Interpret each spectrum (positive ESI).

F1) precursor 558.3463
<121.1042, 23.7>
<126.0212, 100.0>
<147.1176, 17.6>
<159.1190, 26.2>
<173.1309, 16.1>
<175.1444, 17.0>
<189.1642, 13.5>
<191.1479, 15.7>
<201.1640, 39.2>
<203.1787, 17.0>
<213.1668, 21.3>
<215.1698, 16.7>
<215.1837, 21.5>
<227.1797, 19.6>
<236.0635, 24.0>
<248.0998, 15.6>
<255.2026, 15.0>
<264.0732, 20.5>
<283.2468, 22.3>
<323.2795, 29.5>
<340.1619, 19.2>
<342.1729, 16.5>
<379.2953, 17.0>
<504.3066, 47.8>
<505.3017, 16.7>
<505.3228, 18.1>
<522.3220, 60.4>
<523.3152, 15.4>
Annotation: Likely formula C29H51NO7S ([M+H]+, ion C29H52NO7S+). Likely class: Steroids and steroid derivatives. A better scan would help confirm this. (p = 0.91). Observed at 5.0 min.
Fragment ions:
- 522.3220: C29H48NO5S+ (loss of 2 H2O)
- 505.3017: C29H45O5S+ (loss of 2 H2O + NH3)
- 379.2953: C27H39O+
- 342.1729: C17H28NO4S+
- 283.2468: C18H35S+
- 227.1797: C17H23+
- 215.1837: C13H27S+
- 213.1668: C13H25S+
- 203.1787: C15H23+
- 201.1640: C15H21+
- 191.1479: C10H23OS+
- 189.1642: C14H21+
- 173.1309: C13H17+
- 159.1190: C9H19S+
- 147.1176: C11H15+
- 126.0212: C2H8NO3S+
Structure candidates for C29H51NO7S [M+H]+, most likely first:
- CC(CCCC(C)C1CCC2C3C(O)CC4CC(O)CCC4(C)C3CC(O)C12C)C(=O)NCCS(=O)(=O)O: 0.06
- CC(CCCC(C)C1CCC2C3C(O)CC4CC(O)CC(O)C4(C)C3CCC12C)C(=O)NCCS(=O)(=O)O: 0.04
- CC(CCC(O)C(C)C(=O)NCCS(=O)(=O)O)C1CCC2C3C(O)CC4CC(O)CCC4(C)C3CCC12C (in silico): 0.04
- other: 0.86

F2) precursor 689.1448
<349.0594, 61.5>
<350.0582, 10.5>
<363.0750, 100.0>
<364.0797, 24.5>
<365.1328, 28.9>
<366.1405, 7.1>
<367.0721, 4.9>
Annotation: Ranked ion formulas (unconfirmed): C28H34O18P+ (100% of fragment height). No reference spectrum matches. Observed at 6.2 min.

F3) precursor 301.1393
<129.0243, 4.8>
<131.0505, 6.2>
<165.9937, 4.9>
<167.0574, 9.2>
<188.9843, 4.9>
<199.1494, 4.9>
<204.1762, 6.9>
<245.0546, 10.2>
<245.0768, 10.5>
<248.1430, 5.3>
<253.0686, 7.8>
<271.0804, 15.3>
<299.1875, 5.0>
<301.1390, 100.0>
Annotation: Ion formula probably C16H22NaO4+. A better scan would help confirm this. Observed at 6.4 min.

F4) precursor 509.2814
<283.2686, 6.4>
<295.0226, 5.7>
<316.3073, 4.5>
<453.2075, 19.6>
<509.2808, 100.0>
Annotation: Composition C29H43NaO4P+; not identified further. This ion alone may not settle the call. Observed at 7.1 min.

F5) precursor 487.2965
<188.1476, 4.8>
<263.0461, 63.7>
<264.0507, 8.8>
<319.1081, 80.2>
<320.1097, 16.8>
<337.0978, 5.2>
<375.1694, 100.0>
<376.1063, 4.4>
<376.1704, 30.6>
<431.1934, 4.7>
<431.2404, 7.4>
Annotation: [M+H]+ of C29H43O4P; best candidate, uncertain: CC(C)(C)c1cc2c(c(C(C)(C)C)c1)OP(=O)(O)Oc1c(cc(C(C)(C)C)cc1C(C)(C)C)C2. A better scan would help confirm this. (p = 0.53). Observed at 7.1 min.
Fragment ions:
- 375.1694: C21H28O4P+
- 319.1081: C17H20O4P+
Structure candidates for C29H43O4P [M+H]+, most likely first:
- CC(C)(C)c1cc2c(c(C(C)(C)C)c1)OP(=O)(O)Oc1c(cc(C(C)(C)C)cc1C(C)(C)C)C2: 0.53
- other: 0.47

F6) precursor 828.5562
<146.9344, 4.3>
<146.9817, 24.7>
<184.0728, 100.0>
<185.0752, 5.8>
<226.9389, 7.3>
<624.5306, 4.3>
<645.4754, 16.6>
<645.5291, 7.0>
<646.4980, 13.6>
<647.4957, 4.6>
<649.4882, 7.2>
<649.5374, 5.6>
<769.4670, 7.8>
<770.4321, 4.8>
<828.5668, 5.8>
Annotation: Ion formula probably C46H80NNaO8P+. Likely class: Glycerophospholipids. (p = 0.89). Observed at 7.4 min.
Fragment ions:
- 146.9817: C2H5NaO4P+

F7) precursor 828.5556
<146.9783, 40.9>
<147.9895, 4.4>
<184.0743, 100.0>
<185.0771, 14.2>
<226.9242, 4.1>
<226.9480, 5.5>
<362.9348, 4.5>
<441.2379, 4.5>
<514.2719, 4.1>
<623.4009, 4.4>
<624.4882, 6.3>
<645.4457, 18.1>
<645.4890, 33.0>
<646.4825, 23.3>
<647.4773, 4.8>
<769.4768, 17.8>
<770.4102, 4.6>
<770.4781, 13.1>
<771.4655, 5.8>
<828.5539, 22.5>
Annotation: Ion formula probably C46H80NNaO8P+. Likely class: Glycerophospholipids. (p = 0.89). Observed at 7.5 min.
Fragment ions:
- 828.5539: precursor
- 770.4781: C42H70NNaO8P+ (loss of C4H10)
- 769.4768: C43H71NaO8P+ (loss of C3H9N)

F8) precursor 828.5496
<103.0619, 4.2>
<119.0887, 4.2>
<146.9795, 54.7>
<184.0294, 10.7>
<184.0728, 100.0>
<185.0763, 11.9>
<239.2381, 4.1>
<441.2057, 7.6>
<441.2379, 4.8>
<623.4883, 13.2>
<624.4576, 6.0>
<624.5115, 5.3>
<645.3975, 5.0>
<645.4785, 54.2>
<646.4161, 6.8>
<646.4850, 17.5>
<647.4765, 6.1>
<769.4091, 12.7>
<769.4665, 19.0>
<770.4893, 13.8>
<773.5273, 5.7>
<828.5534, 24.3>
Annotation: Likely the lipid PC 40:9 (C48H78NO8P, [M+H]+). (p = 0.76). Observed at 7.5 min.
Fragment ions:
- 828.5534: precursor
- 646.4161: C37H61NO6P+
- 239.2381: C16H31O+
- 184.0728: C5H15NO4P+

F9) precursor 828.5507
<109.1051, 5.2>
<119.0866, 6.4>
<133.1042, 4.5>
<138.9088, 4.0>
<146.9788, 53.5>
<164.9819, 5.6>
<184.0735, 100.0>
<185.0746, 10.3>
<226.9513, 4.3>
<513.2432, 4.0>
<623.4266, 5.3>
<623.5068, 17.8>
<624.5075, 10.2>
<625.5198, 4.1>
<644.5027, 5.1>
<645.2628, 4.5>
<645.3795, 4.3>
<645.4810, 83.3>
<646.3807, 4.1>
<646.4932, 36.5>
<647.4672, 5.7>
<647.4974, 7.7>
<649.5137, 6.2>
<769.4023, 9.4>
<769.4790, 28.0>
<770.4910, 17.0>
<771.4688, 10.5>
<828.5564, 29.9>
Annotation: Ion formula probably C46H80NNaO8P+. (p = 0.89). Observed at 7.6 min.
Fragment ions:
- 828.5564: precursor
- 769.4790: C43H71NaO8P+ (loss of C3H9N)
- 119.0866: C9H11+

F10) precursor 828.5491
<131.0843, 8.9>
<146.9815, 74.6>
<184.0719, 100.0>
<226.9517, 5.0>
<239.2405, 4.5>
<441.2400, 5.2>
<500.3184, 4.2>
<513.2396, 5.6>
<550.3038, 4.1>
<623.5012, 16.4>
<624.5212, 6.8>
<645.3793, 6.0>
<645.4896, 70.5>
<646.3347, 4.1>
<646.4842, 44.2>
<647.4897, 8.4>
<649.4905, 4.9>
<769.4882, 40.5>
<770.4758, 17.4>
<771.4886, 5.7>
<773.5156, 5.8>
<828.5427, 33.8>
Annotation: Ion formula probably C46H80NNaO8P+. Likely class: Glycerophospholipids. (p = 0.89). Observed at 7.6 min.
Fragment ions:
- 828.5427: precursor
- 773.5156: C45H74O8P+ (loss of CH6NNa)
- 771.4886: C43H73NaO8P+ (loss of C3H7N)
- 770.4758: C42H70NNaO8P+ (loss of C4H10)
- 513.2396: C27H39NaO6P+
- 146.9815: C2H5NaO4P+

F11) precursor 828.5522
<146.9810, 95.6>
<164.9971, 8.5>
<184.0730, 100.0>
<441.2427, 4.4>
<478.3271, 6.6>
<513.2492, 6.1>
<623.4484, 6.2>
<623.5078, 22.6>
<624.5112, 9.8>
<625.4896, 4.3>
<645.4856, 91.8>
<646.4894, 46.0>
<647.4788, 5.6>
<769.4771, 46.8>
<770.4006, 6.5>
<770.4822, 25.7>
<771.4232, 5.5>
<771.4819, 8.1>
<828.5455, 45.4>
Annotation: Ion formula probably C46H80NNaO8P+. Likely class: Glycerophospholipids. (p = 0.89). Observed at 7.6 min.
Fragment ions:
- 828.5455: precursor
- 769.4771: C43H71NaO8P+ (loss of C3H9N)
- 146.9810: C2H5NaO4P+

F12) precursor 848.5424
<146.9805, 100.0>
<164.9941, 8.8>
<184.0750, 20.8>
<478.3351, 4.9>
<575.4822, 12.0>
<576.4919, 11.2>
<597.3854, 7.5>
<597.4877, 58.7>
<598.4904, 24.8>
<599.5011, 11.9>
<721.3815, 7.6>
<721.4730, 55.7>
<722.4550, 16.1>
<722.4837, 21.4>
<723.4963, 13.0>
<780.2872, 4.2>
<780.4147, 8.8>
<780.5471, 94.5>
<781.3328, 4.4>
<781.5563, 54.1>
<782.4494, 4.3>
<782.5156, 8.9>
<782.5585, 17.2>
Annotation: Ion formula probably C45H80NNaO10P+. This ion alone may not settle the call. (p = 0.53). Observed at 8.2 min.
Fragment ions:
- 184.0750: C12H10NO+
- 146.9805: C2H5NaO4P+

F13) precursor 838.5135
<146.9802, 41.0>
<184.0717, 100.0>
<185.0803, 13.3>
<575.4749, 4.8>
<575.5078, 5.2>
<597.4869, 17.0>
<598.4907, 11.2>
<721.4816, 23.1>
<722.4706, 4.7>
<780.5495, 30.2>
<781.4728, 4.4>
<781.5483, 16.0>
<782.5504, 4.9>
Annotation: A weak lead: PE 44:12, C49H74NO8P, [M+H]+. What was isolated is the M+2 isotope of that ion. (p = 0.61). Observed at 8.2 min.

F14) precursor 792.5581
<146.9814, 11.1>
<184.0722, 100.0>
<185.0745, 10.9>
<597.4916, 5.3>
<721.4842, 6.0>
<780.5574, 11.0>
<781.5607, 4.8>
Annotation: Ion formula probably C45H79NO8P+. Observed at 8.3 min.
Fragment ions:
- 721.4842: C41H70O8P+ (loss of C4H9N)
- 597.4916: C39H65O4+
- 184.0722: C5H15NO4P+

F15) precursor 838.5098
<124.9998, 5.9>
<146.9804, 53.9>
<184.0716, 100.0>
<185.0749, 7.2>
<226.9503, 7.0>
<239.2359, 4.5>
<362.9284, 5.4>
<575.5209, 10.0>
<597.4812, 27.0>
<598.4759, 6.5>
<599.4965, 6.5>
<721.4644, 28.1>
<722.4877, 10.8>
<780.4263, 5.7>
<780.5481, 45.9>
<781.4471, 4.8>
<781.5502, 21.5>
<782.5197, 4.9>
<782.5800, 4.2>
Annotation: Ion formula probably C49H75NO8P+. What was isolated is the M+2 isotope of that ion. Observed at 8.4 min.

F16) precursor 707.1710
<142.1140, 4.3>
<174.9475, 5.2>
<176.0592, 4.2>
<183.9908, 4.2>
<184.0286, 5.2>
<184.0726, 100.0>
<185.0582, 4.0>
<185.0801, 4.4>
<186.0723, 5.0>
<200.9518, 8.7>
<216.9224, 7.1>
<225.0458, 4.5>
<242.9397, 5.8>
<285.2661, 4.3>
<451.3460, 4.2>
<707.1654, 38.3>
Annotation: Likely siloxane background ion. A better scan would help confirm this. (p = 0.93). Observed at 8.7 min.

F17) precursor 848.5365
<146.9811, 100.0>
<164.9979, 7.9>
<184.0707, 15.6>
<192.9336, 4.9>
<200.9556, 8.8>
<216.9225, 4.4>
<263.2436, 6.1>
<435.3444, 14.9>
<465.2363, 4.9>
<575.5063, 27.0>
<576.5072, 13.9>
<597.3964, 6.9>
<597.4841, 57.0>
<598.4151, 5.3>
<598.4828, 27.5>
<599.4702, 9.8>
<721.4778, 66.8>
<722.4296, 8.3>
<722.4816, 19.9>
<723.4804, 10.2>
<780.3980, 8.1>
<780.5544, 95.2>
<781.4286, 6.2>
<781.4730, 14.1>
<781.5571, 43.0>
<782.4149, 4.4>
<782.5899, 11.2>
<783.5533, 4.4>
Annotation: Ion formula probably C45H80NNaO10P+. This ion alone may not settle the call. (p = 0.67). Observed at 8.7 min.
Fragment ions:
- 783.5533: C44H80O9P+ (loss of CNNaO)
- 722.4296: C37H66NNaO9P+
- 575.5063: C37H67O4+
- 200.9556: C4H3NaO6P+
- 146.9811: C2H5NaO4P+

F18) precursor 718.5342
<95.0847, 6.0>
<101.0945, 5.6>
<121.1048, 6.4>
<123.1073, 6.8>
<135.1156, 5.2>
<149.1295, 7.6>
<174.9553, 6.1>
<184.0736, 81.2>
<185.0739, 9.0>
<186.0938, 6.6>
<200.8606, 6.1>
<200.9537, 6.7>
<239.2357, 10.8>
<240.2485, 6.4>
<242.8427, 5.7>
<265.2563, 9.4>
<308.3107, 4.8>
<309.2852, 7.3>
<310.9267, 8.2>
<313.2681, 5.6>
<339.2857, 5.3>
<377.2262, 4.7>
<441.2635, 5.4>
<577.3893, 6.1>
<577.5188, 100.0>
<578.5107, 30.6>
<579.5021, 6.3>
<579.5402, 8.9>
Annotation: Composition C39H77NO8P+; not identified further. A better scan would help confirm this. (p = 0.97). Observed at 8.7 min.
Fragment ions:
- 579.5021: C36H67O5+
- 577.5188: C37H69O4+
- 577.3893: C30H58O8P+
- 441.2635: C20H42O8P+
- 339.2857: C21H39O3+
- 239.2357: C16H31O+
- 135.1156: C10H15+
- 101.0945: C6H13O+
- 95.0847: C7H11+

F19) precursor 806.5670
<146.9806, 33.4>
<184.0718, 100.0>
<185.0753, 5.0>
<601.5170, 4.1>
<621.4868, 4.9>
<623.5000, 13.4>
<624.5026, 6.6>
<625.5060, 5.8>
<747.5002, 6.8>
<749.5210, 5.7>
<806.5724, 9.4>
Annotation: Likely formula C46H80NO8P ([M+H]+, ion C46H81NO8P+). Likely class: Glycerophospholipids. (p = 0.89). Observed at 9.0 min.
Fragment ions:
- 806.5724: precursor
- 747.5002: C43H72O8P+ (loss of C3H9N)
- 601.5170: C39H69O4+
- 184.0718: C5H15NO4P+

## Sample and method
Source given for the study: animalia
Instrument: maXis
Preparation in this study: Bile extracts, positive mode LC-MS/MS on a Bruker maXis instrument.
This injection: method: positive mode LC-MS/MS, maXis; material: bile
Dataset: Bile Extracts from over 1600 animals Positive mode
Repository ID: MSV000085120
